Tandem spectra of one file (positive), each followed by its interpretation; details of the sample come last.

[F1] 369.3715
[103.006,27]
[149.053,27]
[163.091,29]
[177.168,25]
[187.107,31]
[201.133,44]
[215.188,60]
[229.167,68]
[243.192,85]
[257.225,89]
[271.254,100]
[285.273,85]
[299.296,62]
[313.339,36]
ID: Ion formula probably C24H49O2+. This scan alone may not settle the call. Some main peaks are unassigned, so the spectrum may be mixed. Observed at 3477 s.

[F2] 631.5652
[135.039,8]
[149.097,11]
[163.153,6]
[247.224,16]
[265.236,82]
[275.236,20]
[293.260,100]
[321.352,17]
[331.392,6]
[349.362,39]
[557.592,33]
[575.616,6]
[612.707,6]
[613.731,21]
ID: Ion formula probably C41H75O4+. This scan alone may not settle the call. Some main peaks are unassigned, so the spectrum may be mixed. Observed at 3549 s.

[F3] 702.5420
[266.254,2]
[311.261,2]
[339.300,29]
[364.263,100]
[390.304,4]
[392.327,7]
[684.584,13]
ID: Fragment formulas: 392.327 C21H47NO3P+, 364.263 C25H34NO+. Ion formula probably C39H77NO7P+. Likely class: Glycerophospholipids. (p = 0.90). Observed at 3512 s.

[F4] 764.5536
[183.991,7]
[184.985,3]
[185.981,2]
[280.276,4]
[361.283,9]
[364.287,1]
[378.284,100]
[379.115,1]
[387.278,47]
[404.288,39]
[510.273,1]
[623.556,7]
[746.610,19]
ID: Ion formula C44H79NO7P+; adduct and structure open. This scan alone may not settle the call. Observed at 3423 s.

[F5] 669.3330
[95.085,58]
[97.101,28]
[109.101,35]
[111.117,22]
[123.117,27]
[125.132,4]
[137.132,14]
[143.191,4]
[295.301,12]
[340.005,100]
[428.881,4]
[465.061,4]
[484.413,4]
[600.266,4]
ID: Fragments with one fitting formula: 123.117 C9H15+, 111.117 C8H15+, 109.101 C8H13+, 97.101 C7H13+, 95.085 C7H11+. Observed at 3387 s.

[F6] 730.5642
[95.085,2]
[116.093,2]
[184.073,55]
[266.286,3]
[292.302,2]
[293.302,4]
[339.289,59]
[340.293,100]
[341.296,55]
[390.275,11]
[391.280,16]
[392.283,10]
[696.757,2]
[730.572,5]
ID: Ion formula probably C41H79NO7P+. The selected precursor is its M+2 isotope peak. (p = 0.63). Observed at 3478 s.

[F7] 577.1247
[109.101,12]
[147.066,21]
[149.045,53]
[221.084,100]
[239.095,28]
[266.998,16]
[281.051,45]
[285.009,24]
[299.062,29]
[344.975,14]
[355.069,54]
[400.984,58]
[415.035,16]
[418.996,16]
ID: Fragments with one fitting formula: 109.101 C8H13+. Observed at 3522 s.

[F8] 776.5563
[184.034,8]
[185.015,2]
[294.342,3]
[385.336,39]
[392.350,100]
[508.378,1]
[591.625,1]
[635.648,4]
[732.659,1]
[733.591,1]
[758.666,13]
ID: Ion formula probably C45H79NO7P+. This scan alone may not settle the call. Observed at 3480 s.

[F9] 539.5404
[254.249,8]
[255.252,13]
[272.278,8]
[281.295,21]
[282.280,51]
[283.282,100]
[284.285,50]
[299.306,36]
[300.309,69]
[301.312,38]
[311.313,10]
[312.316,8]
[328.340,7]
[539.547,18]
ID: Ion formula probably C34H69N2O2+. The selected precursor is its M+2 isotope peak. Observed at 3449 s.

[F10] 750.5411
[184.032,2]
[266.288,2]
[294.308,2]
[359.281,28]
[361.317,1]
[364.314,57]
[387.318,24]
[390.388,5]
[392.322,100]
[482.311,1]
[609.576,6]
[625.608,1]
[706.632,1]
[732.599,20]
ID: Ion formula C43H77NO7P+; adduct and structure open. This scan alone may not settle the call. Observed at 3399 s.

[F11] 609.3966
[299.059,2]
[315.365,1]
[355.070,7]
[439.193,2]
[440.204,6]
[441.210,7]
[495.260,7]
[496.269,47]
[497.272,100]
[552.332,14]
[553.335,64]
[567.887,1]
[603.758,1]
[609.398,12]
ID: Ion formula probably C38H56O4P+. The selected precursor is its M+2 isotope peak. Observed at 3534 s.

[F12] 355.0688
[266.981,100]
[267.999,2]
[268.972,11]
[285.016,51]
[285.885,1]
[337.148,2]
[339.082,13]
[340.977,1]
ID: Reads as siloxane background ion. This scan alone may not settle the call. (p = 0.93). Observed at 3522 s.

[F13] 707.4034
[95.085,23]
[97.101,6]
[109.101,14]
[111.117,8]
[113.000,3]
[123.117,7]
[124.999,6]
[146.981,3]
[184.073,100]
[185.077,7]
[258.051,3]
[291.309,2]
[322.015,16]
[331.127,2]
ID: Fragments with one fitting formula: 123.117 C9H15+, 111.117 C8H15+, 109.101 C8H13+, 97.101 C7H13+, 95.085 C7H11+. Observed at 3504 s.

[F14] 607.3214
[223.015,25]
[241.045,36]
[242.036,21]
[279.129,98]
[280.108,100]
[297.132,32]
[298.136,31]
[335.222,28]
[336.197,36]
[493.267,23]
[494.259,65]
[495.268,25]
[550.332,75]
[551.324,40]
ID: Ion formula probably C33H51O6P2+. The selected precursor is its M+2 isotope peak. Observed at 3478 s.

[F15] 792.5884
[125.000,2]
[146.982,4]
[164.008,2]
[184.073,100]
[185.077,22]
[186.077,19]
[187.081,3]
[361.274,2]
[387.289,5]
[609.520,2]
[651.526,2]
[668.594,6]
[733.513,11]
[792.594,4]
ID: Ion C46H83NO7P+, likely [M+H]+ of C46H82NO7P; structure open. Likely class: Glycerophospholipids. This scan alone may not settle the call. (p = 0.83). Observed at 3595 s.

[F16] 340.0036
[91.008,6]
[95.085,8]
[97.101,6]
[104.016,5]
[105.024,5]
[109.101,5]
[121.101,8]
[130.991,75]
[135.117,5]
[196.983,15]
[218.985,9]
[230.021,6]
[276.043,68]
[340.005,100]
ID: Fragments with one fitting formula: 135.117 C10H15+, 121.101 C9H13+, 109.101 C8H13+, 97.101 C7H13+, 95.085 C7H11+. Observed at 3570 s.

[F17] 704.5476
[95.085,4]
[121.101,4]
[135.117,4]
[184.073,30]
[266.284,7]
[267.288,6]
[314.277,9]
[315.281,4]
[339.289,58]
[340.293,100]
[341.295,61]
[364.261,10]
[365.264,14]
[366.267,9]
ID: Ion formula probably C39H77NO7P+. The selected precursor is its M+2 isotope peak. (p = 0.70). Observed at 3456 s.

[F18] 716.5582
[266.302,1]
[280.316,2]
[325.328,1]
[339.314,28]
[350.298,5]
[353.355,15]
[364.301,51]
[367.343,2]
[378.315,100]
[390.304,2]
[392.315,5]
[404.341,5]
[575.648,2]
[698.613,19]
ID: Ion C40H79NO7P+, likely [M+H]+ of C40H78NO7P; structure open. Likely class: Glycerophospholipids. This scan alone may not settle the call. (p = 0.93). Observed at 3538 s.

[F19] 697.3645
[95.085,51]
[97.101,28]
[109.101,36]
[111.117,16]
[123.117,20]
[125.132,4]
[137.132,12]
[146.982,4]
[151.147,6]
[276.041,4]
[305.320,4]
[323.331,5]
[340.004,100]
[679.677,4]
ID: Fragments with one fitting formula: 123.117 C9H15+, 111.117 C8H15+, 109.101 C8H13+, 97.101 C7H13+, 95.085 C7H11+. Observed at 3554 s.

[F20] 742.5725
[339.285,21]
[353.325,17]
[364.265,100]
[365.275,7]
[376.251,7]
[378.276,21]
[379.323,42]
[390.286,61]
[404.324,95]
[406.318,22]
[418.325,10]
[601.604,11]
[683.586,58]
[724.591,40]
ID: Ion formula probably C42H81NO7P+. This scan alone may not settle the call. Observed at 3577 s.

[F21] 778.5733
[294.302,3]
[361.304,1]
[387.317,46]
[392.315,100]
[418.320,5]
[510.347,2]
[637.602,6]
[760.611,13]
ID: Ion formula probably C45H81NO7P+. Observed at 3518 s.

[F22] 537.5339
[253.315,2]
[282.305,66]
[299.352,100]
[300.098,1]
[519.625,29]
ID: Ion formula C34H69N2O2+; adduct and structure open. This scan alone may not settle the call. Observed at 3438 s.

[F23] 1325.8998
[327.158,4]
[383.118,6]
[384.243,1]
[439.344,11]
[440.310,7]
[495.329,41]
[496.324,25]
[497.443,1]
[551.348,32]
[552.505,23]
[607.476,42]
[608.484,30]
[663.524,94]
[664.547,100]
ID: Ion formula probably C84H127O8P2+. Another ion of the same compound would help confirm this. Some main peaks are unassigned, so the spectrum may be mixed. Observed at 3532 s.

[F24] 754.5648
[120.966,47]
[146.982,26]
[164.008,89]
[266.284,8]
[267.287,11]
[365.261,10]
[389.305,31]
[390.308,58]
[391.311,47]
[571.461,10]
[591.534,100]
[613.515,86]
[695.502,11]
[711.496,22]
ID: Unknown. Observed at 3443 s.

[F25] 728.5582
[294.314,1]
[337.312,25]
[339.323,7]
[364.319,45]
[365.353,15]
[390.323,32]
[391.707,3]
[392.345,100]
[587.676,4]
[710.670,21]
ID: Ion formula C41H79NO7P+; adduct and structure open. Likely class: Glycerophospholipids. This scan alone may not settle the call. (p = 0.95). Observed at 3529 s.

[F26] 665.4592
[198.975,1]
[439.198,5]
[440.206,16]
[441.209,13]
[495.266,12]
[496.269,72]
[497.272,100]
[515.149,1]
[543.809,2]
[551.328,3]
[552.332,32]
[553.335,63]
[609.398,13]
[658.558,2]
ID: Ion formula probably C42H64O4P+. The selected precursor is its M+2 isotope peak. Observed at 3523 s.

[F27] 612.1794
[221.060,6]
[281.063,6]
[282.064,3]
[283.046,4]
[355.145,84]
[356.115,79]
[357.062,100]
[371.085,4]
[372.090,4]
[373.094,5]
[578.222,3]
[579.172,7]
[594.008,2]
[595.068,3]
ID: Reads as siloxane background ion. This scan alone may not settle the call. (p = 0.93). Observed at 3516 s.

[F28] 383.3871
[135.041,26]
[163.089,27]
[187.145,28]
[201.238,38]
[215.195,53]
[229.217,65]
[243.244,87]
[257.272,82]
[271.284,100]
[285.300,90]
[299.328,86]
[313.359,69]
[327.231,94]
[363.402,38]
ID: Ion formula probably C25H51O2+. This scan alone may not settle the call. Some main peaks are unassigned, so the spectrum may be mixed. Observed at 3575 s.

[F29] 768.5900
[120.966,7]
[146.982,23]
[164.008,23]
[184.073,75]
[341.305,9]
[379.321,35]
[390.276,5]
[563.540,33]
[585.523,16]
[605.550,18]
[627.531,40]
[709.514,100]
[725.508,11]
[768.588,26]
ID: Tentatively the lipid PC 36:2 (C44H84NO8P, [M+H-H2O]+). This scan alone may not settle the call. (p = 0.66). Observed at 3600 s.

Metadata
Source: Homo sapiens
MS platform: LTQ Orbitrap Velos
Study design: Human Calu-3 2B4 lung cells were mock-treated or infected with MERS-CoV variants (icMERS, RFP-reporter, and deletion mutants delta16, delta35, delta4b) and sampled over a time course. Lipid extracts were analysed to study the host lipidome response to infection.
Material: Calu-3 2B4 cells
Treatment: icMERS-CoV infection
Time: 3 hours
Method: lipidomics, positive mode
Study: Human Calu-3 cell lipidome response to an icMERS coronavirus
